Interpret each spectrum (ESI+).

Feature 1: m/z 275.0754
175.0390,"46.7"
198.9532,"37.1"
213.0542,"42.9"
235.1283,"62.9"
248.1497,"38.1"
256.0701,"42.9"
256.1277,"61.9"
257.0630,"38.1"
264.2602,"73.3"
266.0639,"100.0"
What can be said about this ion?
No confident match or formula. Retention time: 5.4 min.

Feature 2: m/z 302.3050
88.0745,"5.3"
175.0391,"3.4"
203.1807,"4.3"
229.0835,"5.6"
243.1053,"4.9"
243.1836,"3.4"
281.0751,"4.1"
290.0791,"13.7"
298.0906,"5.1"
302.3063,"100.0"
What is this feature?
Best ion formula, uncertain: C18H40NO2+. Retention time: 6.2 min.

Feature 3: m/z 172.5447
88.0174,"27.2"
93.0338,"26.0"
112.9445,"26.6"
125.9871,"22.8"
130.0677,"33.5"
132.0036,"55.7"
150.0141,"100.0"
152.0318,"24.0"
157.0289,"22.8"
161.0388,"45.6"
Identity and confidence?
Unknown. Retention time: 6.2 min.

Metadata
Mass spectrometer: maXis 4G
Study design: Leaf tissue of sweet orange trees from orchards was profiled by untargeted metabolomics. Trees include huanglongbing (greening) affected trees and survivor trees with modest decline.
Method: maXis 4G LC-MS
Run type: blank
Project: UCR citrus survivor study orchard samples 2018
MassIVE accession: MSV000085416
